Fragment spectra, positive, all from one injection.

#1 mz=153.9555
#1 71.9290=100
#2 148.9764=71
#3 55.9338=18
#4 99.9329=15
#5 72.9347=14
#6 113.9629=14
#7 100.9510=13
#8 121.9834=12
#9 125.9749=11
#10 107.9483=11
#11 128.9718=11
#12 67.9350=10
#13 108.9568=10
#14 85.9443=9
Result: Reads as inorganic or metal-containing ion. A better scan would help confirm this. RT = 1646 s

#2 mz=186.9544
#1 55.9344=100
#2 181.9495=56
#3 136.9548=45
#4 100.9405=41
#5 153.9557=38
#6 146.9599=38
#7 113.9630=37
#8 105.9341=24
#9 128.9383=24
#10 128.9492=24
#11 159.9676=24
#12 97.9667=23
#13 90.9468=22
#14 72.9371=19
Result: Reads as inorganic or metal-containing ion. RT = 1688 s

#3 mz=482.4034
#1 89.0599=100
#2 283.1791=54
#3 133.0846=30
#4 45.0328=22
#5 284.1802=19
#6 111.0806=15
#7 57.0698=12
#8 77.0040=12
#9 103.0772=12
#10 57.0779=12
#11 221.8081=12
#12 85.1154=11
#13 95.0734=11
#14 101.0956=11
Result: Likely formula C25H52O7 ([M+NH4]+, ion C25H56NO7+). A better scan would help confirm this. RT = 1614 s.
Candidates for C25H52O7 [M+NH4]+, with the chance of each: CCCCCCCCCCCCCOCCOCCOCCOCCOCCOCCO, p=9%; CCCCCCCCCCCC(C)OCCOCCOCCOCCOCCOCCO (in silico), p=5%; none of these, p=86%
Fragment ions: 45.0328: C2H5O+; 57.0698: C4H9+; 101.0956: C6H13O+; 111.0806: C7H11O+

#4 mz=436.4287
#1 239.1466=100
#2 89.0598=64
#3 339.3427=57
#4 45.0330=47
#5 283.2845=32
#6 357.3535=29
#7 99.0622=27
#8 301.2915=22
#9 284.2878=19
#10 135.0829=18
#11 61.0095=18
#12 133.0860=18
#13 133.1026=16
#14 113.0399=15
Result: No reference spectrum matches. No formula scored well. Small ions: 89.0598 C4H9O2+, 45.0330 C2H5O+. Possible markers: 89.0598 (polyethylene glycol unit). RT = 1603 s

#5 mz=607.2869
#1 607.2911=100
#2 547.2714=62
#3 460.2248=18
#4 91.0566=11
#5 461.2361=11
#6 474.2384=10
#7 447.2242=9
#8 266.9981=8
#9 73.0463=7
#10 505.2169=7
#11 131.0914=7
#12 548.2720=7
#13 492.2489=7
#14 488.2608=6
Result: Ion formula probably C36H39N4O5+. A better scan would help confirm this. RT = 1609 s.
Candidates for C36H38N4O5 [M+H]+, with the chance of each: C=Cc1c(C)c2cc3nc(c4c5[nH]c(cc6nc(cc1[nH]2)C(C)=C6CC)c(C)c5=C(O)C4C(=O)OC)C(CCC(=O)OC)C=3C, p=13%; C=CC1=C(C)c2cc3nc(c4c5[nH]c(cc6[nH]c(cc1n2)c(C)c6CC)c(C)c5C(=O)OC(=O)C4)C(CCCOC(C)=O)C3C, p=3%; none of these, p=84%
Fragment ions: 131.0914: C4H11N4O+; 447.2242: C27H31N2O4+; 461.2361: C30H29N4O+; 488.2608: C34H34NO2+; 505.2169: C35H27N3O+•; 547.2714: C34H35N4O3+ (loss of C2H4O2); 607.2911: C36H39N4O5+ (precursor)

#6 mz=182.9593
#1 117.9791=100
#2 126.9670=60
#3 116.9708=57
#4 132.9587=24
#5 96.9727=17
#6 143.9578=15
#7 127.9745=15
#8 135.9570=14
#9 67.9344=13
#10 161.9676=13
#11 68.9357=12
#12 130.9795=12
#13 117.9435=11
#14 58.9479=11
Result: Reads as inorganic or metal-containing ion. A better scan would help confirm this. RT = 1633 s

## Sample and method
Sample origin: Nepenthes x ventrata
Instrument: Bruker Daltonics maXis series
Study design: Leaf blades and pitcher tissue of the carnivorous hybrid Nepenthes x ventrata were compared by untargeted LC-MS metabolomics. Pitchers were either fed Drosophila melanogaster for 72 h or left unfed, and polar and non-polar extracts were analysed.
Treatment: fed Drosophila melanogaster
Method: diluted 1:10 injection, positive mode
Material: leaf blade
Extract: polar (methanol buffer)
Time: 72 h
Project: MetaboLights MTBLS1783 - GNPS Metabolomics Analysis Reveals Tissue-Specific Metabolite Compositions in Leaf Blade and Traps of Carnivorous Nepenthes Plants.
Tags: GNPS Metabolomics MetaboLights
